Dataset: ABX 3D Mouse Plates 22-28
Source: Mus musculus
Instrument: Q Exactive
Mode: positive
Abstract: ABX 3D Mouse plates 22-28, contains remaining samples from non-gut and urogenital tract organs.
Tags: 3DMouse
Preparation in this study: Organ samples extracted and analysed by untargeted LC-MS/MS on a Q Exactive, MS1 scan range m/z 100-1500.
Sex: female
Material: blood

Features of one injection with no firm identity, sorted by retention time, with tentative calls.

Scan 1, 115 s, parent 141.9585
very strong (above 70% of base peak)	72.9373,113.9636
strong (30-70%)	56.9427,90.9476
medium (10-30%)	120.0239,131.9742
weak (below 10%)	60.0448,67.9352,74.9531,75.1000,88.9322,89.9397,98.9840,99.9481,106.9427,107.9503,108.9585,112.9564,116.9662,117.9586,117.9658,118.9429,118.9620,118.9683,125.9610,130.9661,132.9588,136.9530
Likely inorganic or metal-containing ion. Estimated probability 0.80.

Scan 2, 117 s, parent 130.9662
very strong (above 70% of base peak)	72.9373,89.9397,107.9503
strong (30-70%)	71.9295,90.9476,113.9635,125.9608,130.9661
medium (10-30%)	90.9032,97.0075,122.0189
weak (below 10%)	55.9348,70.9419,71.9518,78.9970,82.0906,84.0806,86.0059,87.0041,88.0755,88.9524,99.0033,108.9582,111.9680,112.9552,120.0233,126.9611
Likely iron adduct ion: FeC2H5NO2+. Estimated probability 0.97.

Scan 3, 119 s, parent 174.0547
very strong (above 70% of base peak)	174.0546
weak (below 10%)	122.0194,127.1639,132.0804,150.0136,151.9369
The ion is C10H8NO2+. A better scan would help confirm this.

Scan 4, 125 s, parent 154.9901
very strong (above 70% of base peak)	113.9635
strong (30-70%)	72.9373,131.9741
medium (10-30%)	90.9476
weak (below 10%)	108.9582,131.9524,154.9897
Likely inorganic or metal-containing ion. Estimated probability 0.80.

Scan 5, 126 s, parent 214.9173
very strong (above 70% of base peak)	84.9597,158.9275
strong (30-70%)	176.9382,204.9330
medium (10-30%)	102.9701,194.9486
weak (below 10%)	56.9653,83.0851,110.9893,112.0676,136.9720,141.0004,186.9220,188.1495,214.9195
Likely inorganic or metal-containing ion. Estimated probability 0.80.

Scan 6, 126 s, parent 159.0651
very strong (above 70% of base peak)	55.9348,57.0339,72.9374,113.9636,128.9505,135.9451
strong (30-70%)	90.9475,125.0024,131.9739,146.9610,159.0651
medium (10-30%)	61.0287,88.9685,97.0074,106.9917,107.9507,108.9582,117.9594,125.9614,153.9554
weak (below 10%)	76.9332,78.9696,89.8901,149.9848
Best ion formula, uncertain: C7H11O4+. A better scan would help confirm this. Much of the strong signal is not assigned to this ion.

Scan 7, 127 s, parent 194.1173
very strong (above 70% of base peak)	194.1173 [precursor]
strong (30-70%)	135.0438 [C8H7O2+ loss of C3H9N]
medium (10-30%)	58.0655 [C3H8N+]
weak (below 10%)	84.9595,107.0490 [C7H7O+ loss of C4H9NO],136.0471
Tentatively (4-carboxyphenyl)methyl-trimethylazanium, C[N+](C)(C)Cc1ccc(C(=O)O)cc1 (C11H16NO2, [M]+). Estimated probability 0.58.
Possible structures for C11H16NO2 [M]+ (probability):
  (4-carboxyphenyl)methyl-trimethylazanium, C[N+](C)(C)Cc1ccc(C(=O)O)cc1 (0.58)
  (3-carboxyphenyl)methyl-trimethylazanium, C[N+](C)(C)Cc1cccc(C(=O)O)c1 (0.06)
  none of these (0.36)

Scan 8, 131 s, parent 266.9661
very strong (above 70% of base peak)	140.9944 [C2H6O5P+],168.9894 [C3H6O6P+ loss of H3PO4]
medium (10-30%)	98.9840 [H4O4P+]
weak (below 10%)	122.9841,150.9794,169.1701,169.9926,248.9555,266.9666 [precursor]
[M+H]+ of C3H8O10P2, probably 2,3-Bisphosphoglyceric acid, O=C(O)C(COP(=O)(O)O)OP(=O)(O)O. Class: Organic phosphonic acids and derivatives. Estimated probability 0.77.
Possible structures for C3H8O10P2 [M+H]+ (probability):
  2,3-Bisphosphoglyceric acid, O=C(O)C(COP(=O)(O)O)OP(=O)(O)O (0.77)
  1,3-Bisphosphoglyceric acid, O=C(OP(=O)(O)O)C(O)COP(=O)(O)O (0.09)
  (1,2-dihydroxy-3-oxo-3-phosphonooxypropyl)phosphonic acid, O=C(OP(=O)(O)O)C(O)C(O)P(=O)(O)O (0.03)
  none of these (0.11)

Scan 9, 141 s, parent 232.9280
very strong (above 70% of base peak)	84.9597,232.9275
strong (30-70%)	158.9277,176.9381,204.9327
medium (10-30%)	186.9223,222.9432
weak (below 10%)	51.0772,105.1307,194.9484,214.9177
Likely inorganic or metal-containing ion. Estimated probability 0.80.

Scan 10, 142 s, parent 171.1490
very strong (above 70% of base peak)	89.0708 [C3H9N2O+ loss of C6H10],171.1490 [precursor]
strong (30-70%)	72.0445 [C3H6NO+ loss of C6H13N],148.9766
medium (10-30%)	83.0857 [C6H11+ loss of C3H8N2O],130.9661
weak (below 10%)	55.0547 [C4H7+],60.9418,71.0806,89.9398,107.9506,110.1031,125.9609
Tentatively 3-Cyclohexyl-1,1-dimethylurea, CN(C)C(=O)NC1CCCCC1 (C9H18N2O, [M+H]+). Estimated probability 0.59.
Possible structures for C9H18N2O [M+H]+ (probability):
  3-Cyclohexyl-1,1-dimethylurea, CN(C)C(=O)NC1CCCCC1 (0.59)
  none of these (0.41)

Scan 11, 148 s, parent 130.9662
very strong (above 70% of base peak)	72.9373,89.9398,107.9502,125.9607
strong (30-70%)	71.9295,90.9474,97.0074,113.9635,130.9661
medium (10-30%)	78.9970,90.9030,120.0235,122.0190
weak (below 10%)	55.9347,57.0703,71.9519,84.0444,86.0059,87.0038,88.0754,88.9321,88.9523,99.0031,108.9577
Likely iron adduct ion: FeC2H5NO2+. Estimated probability 0.97.

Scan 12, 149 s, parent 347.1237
very strong (above 70% of base peak)	347.1230 [precursor]
strong (30-70%)	208.0605 [C10H10NO4+],241.0964 [C14H13N2O2+],284.0893,301.1179 [C16H17N2O4+ loss of CH2O2]
medium (10-30%)	164.0706 [C9H10NO2+],166.0496 [C8H8NO3+],226.0858 [C14H12NO2+],240.1014 [C15H14NO2+],256.0969 [C15H14NO3+ loss of C2H5NO3],269.0928,287.1023 [C15H15N2O4+ loss of C2H4O2]
weak (below 10%)	94.9949,130.1216,138.0552 [C7H8NO2+],149.0452 [C5H9O5+],182.0797,254.9484,295.3164,329.1109
Best ion formula, uncertain: C17H19N2O6+. Estimated probability 0.84.

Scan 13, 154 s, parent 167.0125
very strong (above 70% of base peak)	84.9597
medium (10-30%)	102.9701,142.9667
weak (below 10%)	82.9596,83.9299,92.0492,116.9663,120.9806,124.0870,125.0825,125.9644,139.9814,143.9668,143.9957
Likely calcium adduct ion: CaC5H7N2O2+. Estimated probability 0.86.

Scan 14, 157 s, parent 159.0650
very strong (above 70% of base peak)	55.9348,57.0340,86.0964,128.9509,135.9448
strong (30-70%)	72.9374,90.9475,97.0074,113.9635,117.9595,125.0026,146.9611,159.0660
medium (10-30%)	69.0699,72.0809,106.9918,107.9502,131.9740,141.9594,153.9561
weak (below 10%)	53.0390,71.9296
Small ions: 69.0699 C5H9+, 53.0390 C4H5+.

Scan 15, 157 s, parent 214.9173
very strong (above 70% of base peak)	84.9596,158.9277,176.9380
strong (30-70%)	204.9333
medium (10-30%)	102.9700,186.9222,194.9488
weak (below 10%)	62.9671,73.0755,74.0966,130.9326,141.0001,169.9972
Likely inorganic or metal-containing ion. Estimated probability 0.80.

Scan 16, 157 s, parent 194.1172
very strong (above 70% of base peak)	194.1173 [precursor]
strong (30-70%)	135.0438 [C8H7O2+ loss of C3H9N]
medium (10-30%)	58.0655 [C3H8N+]
weak (below 10%)	59.0732,84.9596,107.0489 [C7H7O+ loss of C4H9NO],136.0468
Tentatively (4-carboxyphenyl)methyl-trimethylazanium, C[N+](C)(C)Cc1ccc(C(=O)O)cc1 (C11H16NO2, [M]+). Estimated probability 0.58.
Possible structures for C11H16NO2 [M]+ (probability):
  (4-carboxyphenyl)methyl-trimethylazanium, C[N+](C)(C)Cc1ccc(C(=O)O)cc1 (0.58)
  (3-carboxyphenyl)methyl-trimethylazanium, C[N+](C)(C)Cc1cccc(C(=O)O)c1 (0.06)
  none of these (0.36)

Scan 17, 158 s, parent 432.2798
very strong (above 70% of base peak)	89.0596 [C4H9O2+]
strong (30-70%)	133.0857 [C6H13O3+]
medium (10-30%)	177.1120 [C8H17O4+]
weak (below 10%)	87.0439 [C4H7O2+],177.8021,177.8326,218.8349
[M+NH4]+ of C18H38O10, probably Nonaethylene glycol, OCCOCCOCCOCCOCCOCCOCCOCCOCCO. Class: Organooxygen compounds. Estimated probability 0.86.
Possible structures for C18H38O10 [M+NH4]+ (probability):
  Nonaethylene glycol, OCCOCCOCCOCCOCCOCCOCCOCCOCCO (0.86)
  none of these (0.14)

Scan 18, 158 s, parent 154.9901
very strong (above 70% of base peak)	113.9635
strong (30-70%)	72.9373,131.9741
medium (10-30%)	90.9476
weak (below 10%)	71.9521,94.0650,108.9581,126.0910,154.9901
Likely inorganic or metal-containing ion. Estimated probability 0.80.

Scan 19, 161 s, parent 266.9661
very strong (above 70% of base peak)	140.9945 [C2H6O5P+],168.9895 [C3H6O6P+ loss of H3PO4]
medium (10-30%)	98.9841 [H4O4P+]
weak (below 10%)	122.9846,150.9789,169.9933,248.9565 [C3H7O9P2+ loss of H2O],266.9661 [precursor]
[M+H]+ of C3H8O10P2, probably 2,3-Bisphosphoglyceric acid, O=C(O)C(COP(=O)(O)O)OP(=O)(O)O. Class: Organic phosphonic acids and derivatives. Estimated probability 0.77.
Possible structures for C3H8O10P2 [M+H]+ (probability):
  2,3-Bisphosphoglyceric acid, O=C(O)C(COP(=O)(O)O)OP(=O)(O)O (0.77)
  1,3-Bisphosphoglyceric acid, O=C(OP(=O)(O)O)C(O)COP(=O)(O)O (0.09)
  (1,2-dihydroxy-3-oxo-3-phosphonooxypropyl)phosphonic acid, O=C(OP(=O)(O)O)C(O)C(O)P(=O)(O)O (0.03)
  none of these (0.11)
